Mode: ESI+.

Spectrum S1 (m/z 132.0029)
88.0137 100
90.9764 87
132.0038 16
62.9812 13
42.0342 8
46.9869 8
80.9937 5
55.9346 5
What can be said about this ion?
Likely inorganic or metal-containing ion. This scan alone may not settle the call. Observed at 0.7 min.

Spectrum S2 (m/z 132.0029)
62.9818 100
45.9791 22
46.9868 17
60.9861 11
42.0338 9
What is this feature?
Likely inorganic or metal-containing ion. Observed at 0.7 min.

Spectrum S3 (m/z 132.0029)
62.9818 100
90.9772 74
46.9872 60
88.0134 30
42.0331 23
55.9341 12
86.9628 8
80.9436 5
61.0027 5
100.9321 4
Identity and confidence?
Likely inorganic or metal-containing ion. Observed at 0.7 min.

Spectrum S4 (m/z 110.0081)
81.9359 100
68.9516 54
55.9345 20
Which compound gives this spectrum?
Likely inorganic or metal-containing ion. This scan alone may not settle the call. Observed at 0.7 min.

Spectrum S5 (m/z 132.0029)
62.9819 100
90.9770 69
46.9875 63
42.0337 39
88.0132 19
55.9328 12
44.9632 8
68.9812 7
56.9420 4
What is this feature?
Likely inorganic or metal-containing ion. Observed at 0.7 min.

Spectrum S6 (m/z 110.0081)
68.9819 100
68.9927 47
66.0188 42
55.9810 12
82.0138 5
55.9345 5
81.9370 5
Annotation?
Tentative composition CH4NO5+. Much of the strong signal is not assigned to this ion. Observed at 0.7 min.

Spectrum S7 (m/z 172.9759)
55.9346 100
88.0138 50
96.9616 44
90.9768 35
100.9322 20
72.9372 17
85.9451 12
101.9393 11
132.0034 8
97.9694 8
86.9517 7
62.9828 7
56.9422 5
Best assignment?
Likely inorganic or metal-containing ion. Observed at 0.7 min.

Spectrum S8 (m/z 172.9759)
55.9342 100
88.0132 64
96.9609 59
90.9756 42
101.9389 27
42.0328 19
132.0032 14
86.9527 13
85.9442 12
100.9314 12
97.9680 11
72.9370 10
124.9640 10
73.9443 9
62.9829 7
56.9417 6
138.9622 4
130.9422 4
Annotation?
Likely inorganic or metal-containing ion. Observed at 0.7 min.

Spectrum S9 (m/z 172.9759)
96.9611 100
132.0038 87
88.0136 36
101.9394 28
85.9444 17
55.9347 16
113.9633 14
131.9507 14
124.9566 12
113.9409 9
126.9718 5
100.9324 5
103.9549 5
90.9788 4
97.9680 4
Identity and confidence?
Likely inorganic or metal-containing ion. Observed at 0.7 min.

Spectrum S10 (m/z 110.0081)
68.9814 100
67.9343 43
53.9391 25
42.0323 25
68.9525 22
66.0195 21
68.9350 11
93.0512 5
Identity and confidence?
Likely inorganic or metal-containing ion. Observed at 0.7 min.

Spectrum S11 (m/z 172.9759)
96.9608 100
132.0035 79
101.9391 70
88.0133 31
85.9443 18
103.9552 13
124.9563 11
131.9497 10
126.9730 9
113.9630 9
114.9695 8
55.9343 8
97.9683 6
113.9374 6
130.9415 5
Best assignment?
Likely inorganic or metal-containing ion. Observed at 0.7 min.

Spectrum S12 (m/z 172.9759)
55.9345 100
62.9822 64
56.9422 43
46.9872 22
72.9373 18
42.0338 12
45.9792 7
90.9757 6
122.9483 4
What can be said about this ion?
Likely inorganic or metal-containing ion. Observed at 0.7 min.

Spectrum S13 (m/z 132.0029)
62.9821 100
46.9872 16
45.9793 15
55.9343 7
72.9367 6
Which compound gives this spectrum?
Likely inorganic or metal-containing ion. Observed at 0.7 min.

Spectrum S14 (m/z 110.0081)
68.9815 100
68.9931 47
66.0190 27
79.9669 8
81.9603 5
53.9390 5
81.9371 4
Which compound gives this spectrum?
Tentative composition CH4NO5+. Much of the strong signal is not assigned to this ion. Observed at 0.7 min.

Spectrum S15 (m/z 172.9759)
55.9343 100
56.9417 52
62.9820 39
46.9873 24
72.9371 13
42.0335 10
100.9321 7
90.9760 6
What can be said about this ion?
Likely inorganic or metal-containing ion. Observed at 0.7 min.

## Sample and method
Species: Phaeobacter piscinae
Mass spectrometer: 6540 Q-TOF LC/MS
Run details: genome: PRJNA266107; time: 72 h; genotype: wild type; strain: S26
Project: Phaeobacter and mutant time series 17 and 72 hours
